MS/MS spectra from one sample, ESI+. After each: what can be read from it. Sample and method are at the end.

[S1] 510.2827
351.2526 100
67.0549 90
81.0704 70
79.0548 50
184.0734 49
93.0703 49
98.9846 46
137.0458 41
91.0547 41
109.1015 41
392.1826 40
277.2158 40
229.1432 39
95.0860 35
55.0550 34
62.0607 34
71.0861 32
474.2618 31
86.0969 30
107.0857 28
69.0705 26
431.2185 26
Best ion formula, uncertain: C23H45NO9P+. Another ion of the same compound would help confirm this. Eluted at 2.5 min.
Assigned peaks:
- m/z 55.0550 C4H7+
- m/z 62.0607 C2H8NO+
- m/z 67.0549 C5H7+
- m/z 69.0705 C5H9+
- m/z 71.0861 C5H11+
- m/z 79.0548 C6H7+
- m/z 81.0704 C6H9+
- m/z 86.0969 C5H12N+
- m/z 91.0547 C7H7+
- m/z 93.0703 C7H9+
- m/z 95.0860 C7H11+
- m/z 98.9846 H4O4P+
- m/z 107.0857 C8H11+
- m/z 109.1015 C8H13+
- m/z 137.0458 C4H9O5+
- m/z 184.0734 C5H15NO4P+
- m/z 229.1432 C12H21O4+
- m/z 277.2158 C18H29O2+
- m/z 351.2526 C21H35O4+
- m/z 474.2618 C23H41NO7P+ loss of 2 H2O

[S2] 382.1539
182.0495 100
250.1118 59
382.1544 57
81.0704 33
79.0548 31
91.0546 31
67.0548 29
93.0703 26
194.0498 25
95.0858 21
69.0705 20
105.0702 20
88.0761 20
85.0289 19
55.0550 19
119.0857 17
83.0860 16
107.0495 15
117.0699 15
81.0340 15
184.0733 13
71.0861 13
[M+H]+ of C16H23N5O4S, probably CSc1nc(NCC=C(C)C)c2ncn(C3OC(CO)C(O)C3O)c2n1. Eluted at 2.5 min.
Candidates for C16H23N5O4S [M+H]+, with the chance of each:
- 0.76 CSc1nc(NCC=C(C)C)c2ncn(C3OC(CO)C(O)C3O)c2n1
- 0.24 other
Assigned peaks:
- m/z 55.0550 C4H7+ (piece *C=C(C)C)
- m/z 67.0548 C5H7+
- m/z 69.0705 C5H9+ (piece *CC=C(C)C)
- m/z 71.0861 C5H11+ (piece *CC=C(C)C)
- m/z 79.0548 C6H7+
- m/z 81.0340 C5H5O+
- m/z 81.0704 C6H9+
- m/z 83.0860 C6H11+
- m/z 85.0289 C4H5O2+
- m/z 88.0761 C4H10NO+
- m/z 91.0546 C7H7+
- m/z 93.0703 C7H9+
- m/z 95.0858 C7H11+
- m/z 105.0702 C8H9+
- m/z 107.0495 C7H7O+
- m/z 117.0699 C9H9+
- m/z 119.0857 C9H11+
- m/z 184.0733 C9H12O4+•
- m/z 194.0498 C7H8N5S+
- m/z 382.1544 precursor

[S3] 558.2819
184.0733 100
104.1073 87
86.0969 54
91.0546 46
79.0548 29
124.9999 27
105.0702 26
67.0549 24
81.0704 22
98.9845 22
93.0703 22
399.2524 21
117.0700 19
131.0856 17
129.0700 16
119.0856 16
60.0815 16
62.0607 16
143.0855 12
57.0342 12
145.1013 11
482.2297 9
Tentative formulas, best first: C27H45NO9P+, score 0.66. Top candidate: [M+H]+ of C27H44NO9P. Assuming C27H45NO9P+: fragment formulas: 482.2297 C24H37NO7P+, 184.0733 C5H15NO4P+, 145.1013 C11H13+, 143.0855 C11H11+, 131.0856 C10H11+, 129.0700 C10H9+, 124.9999 C2H6O4P+, 119.0856 C9H11+, 117.0700 C9H9+, 105.0702 C8H9+, 104.1073 C5H14NO+, 98.9845 H4O4P+, 93.0703 C7H9+, 91.0546 C7H7+, 86.0969 C5H12N+, 81.0704 C6H9+, 79.0548 C6H7+, 67.0549 C5H7+, 62.0607 C2H8NO+, 60.0815 C3H10N+, 57.0342 C3H5O+. Eluted at 2.6 min.

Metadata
Species: Mus musculus
Mass spectrometer: Q Exactive
Preparation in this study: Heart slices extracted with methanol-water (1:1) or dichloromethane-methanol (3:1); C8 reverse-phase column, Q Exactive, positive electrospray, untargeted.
Sample: material: heart slices; latitude and longitude as deposited: 35.19 N, 97.44 W; method: C8 column, positive mode, Q Exactive; extract: methanol-water (1:1)
Study: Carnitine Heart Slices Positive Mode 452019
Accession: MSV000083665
